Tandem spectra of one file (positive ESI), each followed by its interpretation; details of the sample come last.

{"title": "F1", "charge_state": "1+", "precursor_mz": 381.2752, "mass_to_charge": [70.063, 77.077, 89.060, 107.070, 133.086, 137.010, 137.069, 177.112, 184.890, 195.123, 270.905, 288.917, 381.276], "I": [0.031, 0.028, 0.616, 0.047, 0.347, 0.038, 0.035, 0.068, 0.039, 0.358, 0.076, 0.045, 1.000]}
Low-mass fragments fit 133.086 C6H13O3+, 107.070 C4H11O3+, 89.060 C4H9O2+. Possible markers: 133.086 (polyethylene glycol unit), 89.060 (polyethylene glycol unit). Tentative formulas, best first: C19H42O5P+ (63% of fragment height). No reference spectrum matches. Retention time: 483 s.

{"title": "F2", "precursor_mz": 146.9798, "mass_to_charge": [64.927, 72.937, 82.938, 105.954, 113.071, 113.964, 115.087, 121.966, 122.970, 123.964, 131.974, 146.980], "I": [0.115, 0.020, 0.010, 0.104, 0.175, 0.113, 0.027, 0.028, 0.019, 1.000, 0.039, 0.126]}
Likely inorganic or metal-containing ion. Estimated probability 0.80. Retention time: 473 s.

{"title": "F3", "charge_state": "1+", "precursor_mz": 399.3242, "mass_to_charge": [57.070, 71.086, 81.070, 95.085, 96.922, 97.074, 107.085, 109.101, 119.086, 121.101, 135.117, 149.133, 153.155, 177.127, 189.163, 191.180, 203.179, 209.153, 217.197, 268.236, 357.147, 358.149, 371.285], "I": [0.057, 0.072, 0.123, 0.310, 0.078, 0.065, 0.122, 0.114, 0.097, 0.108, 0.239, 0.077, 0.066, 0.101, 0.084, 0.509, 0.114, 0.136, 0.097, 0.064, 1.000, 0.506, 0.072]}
Tentative composition C27H43O2+. This scan alone may not settle the call. Estimated probability 0.89. Retention time: 482 s.
Peak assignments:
- m/z 57.070 C4H9+
- m/z 71.086 C5H11+
- m/z 81.070 C6H9+
- m/z 95.085 C7H11+
- m/z 107.085 C8H11+
- m/z 109.101 C8H13+
- m/z 119.086 C9H11+
- m/z 121.101 C9H13+
- m/z 135.117 C10H15+
- m/z 149.133 C11H17+
- m/z 177.127 C12H17O+
- m/z 189.163 C14H21+
- m/z 191.180 C14H23+
- m/z 203.179 C15H23+ loss of C12H20O2
- m/z 209.153 C13H21O2+ loss of C14H22

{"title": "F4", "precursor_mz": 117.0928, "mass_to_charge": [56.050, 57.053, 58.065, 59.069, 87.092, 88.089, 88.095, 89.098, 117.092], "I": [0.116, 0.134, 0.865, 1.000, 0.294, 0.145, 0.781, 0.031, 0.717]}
Tentative composition C5H11N2O+. What was isolated is the M+2 isotope of that ion. Retention time: 486 s.

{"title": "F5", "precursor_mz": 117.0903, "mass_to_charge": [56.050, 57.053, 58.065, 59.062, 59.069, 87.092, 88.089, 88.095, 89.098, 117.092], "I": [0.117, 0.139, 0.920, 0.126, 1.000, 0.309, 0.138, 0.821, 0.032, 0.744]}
Tentative composition C6H13O2+. May be an in-source fragment. Retention time: 485 s.

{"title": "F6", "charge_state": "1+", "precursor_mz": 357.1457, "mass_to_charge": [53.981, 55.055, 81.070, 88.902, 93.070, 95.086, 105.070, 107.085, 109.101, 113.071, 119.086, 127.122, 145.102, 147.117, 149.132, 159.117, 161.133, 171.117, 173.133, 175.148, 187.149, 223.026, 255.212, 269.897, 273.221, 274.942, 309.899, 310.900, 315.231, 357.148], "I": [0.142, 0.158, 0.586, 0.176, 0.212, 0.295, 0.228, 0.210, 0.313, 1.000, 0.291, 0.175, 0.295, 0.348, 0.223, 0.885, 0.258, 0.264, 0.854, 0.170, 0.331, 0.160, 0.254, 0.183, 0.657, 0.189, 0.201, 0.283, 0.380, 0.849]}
Low-mass fragments fit 173.133 C13H17+, 171.117 C13H15+, 161.133 C12H17+, 159.117 C12H15+, 149.132 C11H17+, 147.117 C11H15+, 119.086 C9H11+, 113.071 C5H9N2O+, 109.101 C8H13+, 107.085 C8H11+, 105.070 C8H9+, 95.086 C7H11+, 93.070 C7H9+, 81.070 C6H9+, 55.055 C4H7+. No formula scored well. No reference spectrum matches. Retention time: 477 s.

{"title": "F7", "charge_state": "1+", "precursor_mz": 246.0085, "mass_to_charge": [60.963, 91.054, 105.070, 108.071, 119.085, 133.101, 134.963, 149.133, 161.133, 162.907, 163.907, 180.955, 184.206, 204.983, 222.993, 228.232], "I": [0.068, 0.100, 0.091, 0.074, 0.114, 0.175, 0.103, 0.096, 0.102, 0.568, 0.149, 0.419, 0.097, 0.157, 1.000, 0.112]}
Likely inorganic or metal-containing ion. Estimated probability 0.80. Retention time: 477 s.

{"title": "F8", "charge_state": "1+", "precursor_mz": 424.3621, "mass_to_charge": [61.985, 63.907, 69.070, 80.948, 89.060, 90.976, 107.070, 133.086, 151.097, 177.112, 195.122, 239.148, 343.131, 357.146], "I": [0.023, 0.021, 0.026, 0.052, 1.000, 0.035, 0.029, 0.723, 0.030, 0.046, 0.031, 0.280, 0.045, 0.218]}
Likely Laureth-5, CCCCCCCCCCCCOCCOCCOCCOCCOCCO or a close isomer (C22H46O6, [M+NH4]+). Class: Organooxygen compounds. Estimated probability 0.76. Retention time: 482 s.
Chance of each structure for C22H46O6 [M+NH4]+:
- 0.48 Laureth-5, CCCCCCCCCCCCOCCOCCOCCOCCOCCO
- 0.17 CCCCCCCCCCC(C)OCCOCCOCCOCCOCCO
- 0.09 CCCCCCCCCC(CC)OCCOCCOCCOCCOCCO
- 0.04 CCCCCCCC(CCCC)OCCOCCOCCOCCOCCO
- 0.22 something else
Peak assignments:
- m/z 239.148 C10H23O6+ loss of C12H27N

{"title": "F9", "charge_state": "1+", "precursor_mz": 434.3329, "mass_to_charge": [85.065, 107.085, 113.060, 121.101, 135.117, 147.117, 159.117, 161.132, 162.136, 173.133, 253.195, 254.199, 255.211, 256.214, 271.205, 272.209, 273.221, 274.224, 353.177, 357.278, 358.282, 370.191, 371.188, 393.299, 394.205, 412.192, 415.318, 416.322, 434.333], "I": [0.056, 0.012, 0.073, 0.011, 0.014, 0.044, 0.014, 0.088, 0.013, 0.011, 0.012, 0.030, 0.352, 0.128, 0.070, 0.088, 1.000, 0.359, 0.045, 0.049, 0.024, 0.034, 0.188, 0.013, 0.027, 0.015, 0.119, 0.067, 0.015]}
Low-mass fragments fit 161.132 C12H17+, 113.060 C6H9O2+, 85.065 C5H9O+. No formula scored well. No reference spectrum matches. Retention time: 473 s.

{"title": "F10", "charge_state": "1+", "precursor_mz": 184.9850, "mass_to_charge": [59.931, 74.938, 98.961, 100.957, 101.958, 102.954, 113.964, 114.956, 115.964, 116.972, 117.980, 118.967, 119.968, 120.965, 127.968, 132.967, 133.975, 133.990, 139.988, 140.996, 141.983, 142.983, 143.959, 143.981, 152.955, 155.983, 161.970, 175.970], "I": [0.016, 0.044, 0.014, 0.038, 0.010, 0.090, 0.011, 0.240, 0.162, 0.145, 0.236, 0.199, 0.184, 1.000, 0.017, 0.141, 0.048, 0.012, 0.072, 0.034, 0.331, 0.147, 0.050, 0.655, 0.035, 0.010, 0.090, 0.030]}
Likely inorganic or metal-containing ion. Estimated probability 0.80. Retention time: 484 s.

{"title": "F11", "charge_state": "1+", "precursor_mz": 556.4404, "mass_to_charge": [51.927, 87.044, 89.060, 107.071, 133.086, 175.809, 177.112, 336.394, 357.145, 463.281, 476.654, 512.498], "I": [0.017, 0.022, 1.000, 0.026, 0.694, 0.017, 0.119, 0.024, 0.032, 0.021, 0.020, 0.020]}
Likely Octaethylene glycol monododecyl ether, CCCCCCCCCCCCOCCOCCOCCOCCOCCOCCOCCOCCO or a close isomer (C28H58O9, [M+NH4]+). Class: Organooxygen compounds. Estimated probability 0.71. Retention time: 480 s.
Chance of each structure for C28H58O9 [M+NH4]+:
- 0.71 Octaethylene glycol monododecyl ether, CCCCCCCCCCCCOCCOCCOCCOCCOCCOCCOCCOCCO
- 0.29 something else
Peak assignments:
- m/z 89.060 C4H9O2+
- m/z 133.086 C6H13O3+
- m/z 177.112 C8H17O4+

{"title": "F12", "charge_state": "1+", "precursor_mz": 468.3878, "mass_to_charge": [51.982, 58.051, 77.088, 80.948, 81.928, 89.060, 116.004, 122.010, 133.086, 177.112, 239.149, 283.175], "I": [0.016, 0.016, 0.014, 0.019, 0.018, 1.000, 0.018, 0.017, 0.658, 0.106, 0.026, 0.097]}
C24H54NO7+; most likely C24H50O7 as [M+NH4]+. No structure assigned. Class: Organooxygen compounds. Estimated probability 0.89. Retention time: 481 s.
Chance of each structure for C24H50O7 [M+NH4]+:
- 0.15 Hexaethylene glycol monododecyl ether, CCCCCCCCCCCCOCCOCCOCCOCCOCCOCCO
- 0.05 CCCCCCCCCCC(C)OCCOCCOCCOCCOCCOCCO (in silico)
- 0.04 CCCCCCCC(CCCC)OCCOCCOCCOCCOCCOCCO
- 0.76 something else
Peak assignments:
- m/z 283.175 C12H27O7+ loss of C12H27N

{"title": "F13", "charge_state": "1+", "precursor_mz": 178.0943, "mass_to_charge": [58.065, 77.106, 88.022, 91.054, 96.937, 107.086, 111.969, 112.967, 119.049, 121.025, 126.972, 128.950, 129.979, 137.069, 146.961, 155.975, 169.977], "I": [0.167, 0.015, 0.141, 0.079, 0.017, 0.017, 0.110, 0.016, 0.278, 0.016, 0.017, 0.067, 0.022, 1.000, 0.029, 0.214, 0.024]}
Low-mass fragments fit 58.065 C3H8N+. No formula scored well. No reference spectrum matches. Retention time: 476 s.

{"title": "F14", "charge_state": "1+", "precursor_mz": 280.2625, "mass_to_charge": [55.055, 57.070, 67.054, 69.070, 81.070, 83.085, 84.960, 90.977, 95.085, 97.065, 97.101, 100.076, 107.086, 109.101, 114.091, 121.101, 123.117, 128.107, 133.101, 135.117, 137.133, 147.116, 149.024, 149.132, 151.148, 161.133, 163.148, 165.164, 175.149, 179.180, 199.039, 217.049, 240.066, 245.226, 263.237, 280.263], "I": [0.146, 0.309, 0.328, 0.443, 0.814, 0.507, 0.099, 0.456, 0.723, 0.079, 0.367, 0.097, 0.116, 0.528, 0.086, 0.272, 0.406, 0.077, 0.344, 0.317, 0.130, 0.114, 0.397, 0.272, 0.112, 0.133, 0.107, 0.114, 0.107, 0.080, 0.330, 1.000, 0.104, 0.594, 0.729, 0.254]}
The ion is C18H34NO+. This scan alone may not settle the call. Estimated probability 0.98. Retention time: 484 s.
Peak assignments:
- m/z 55.055 C4H7+
- m/z 57.070 C4H9+
- m/z 67.054 C5H7+
- m/z 69.070 C5H9+
- m/z 81.070 C6H9+ loss of C12H25NO
- m/z 83.085 C6H11+ loss of C12H23NO
- m/z 95.085 C7H11+ loss of C11H23NO
- m/z 97.065 C6H9O+ loss of C12H25N
- m/z 97.101 C7H13+ loss of C11H21NO
- m/z 100.076 C5H10NO+ loss of C13H24
- m/z 107.086 C8H11+ loss of C10H23NO
- m/z 109.101 C8H13+ loss of C10H21NO
- m/z 114.091 C6H12NO+ loss of C12H22
- m/z 121.101 C9H13+ loss of C9H21NO
- m/z 123.117 C9H15+ loss of C9H19NO
- m/z 128.107 C7H14NO+ loss of C11H20
- m/z 133.101 C10H13+ loss of C8H21NO
- m/z 135.117 C10H15+ loss of C8H19NO
- m/z 137.133 C10H17+ loss of C8H17NO
- m/z 147.116 C11H15+ loss of C7H19NO
- m/z 149.132 C11H17+ loss of C7H17NO
- m/z 151.148 C11H19+ loss of C7H15NO
- m/z 163.148 C12H19+ loss of C6H15NO
- m/z 165.164 C12H21+ loss of C6H13NO
- m/z 179.180 C13H23+ loss of C5H11NO
- m/z 245.226 C18H29+ loss of H2O + NH3
- m/z 263.237 C18H31O+ loss of NH3
- m/z 280.263 C18H34NO+ (precursor)

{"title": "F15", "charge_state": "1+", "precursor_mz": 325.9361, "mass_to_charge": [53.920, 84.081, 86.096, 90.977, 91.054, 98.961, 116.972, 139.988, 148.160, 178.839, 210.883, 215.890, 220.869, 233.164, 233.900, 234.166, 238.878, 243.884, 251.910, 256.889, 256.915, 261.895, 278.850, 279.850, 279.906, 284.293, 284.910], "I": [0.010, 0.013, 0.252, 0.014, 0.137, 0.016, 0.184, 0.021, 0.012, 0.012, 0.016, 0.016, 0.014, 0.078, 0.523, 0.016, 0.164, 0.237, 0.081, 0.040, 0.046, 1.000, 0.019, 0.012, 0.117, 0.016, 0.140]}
Likely inorganic or metal-containing ion. Estimated probability 0.80. Retention time: 479 s.

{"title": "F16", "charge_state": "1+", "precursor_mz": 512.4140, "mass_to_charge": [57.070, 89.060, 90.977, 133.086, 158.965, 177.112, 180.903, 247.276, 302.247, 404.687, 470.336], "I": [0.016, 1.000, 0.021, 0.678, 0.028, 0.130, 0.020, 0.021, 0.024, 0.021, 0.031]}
Tentatively Dodecylheptaglycol, CCCCCCCCCCCCOCCOCCOCCOCCOCCOCCOCCO or a related isomer (C26H54O8, [M+NH4]+). Class: Organooxygen compounds. Estimated probability 0.56. Retention time: 482 s.
Chance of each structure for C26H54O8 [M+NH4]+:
- 0.56 Dodecylheptaglycol, CCCCCCCCCCCCOCCOCCOCCOCCOCCOCCOCCO
- 0.44 something else
Peak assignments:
- m/z 89.060 C4H9O2+
- m/z 133.086 C6H13O3+
- m/z 177.112 C8H17O4+

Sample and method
Organism or sample type: Ceratotherium simum
Mass spectrometer: Q Exactive
Material: feces
Extract: 50% methanol
Method: LC-MS/MS, Q Exactive, DDA
Data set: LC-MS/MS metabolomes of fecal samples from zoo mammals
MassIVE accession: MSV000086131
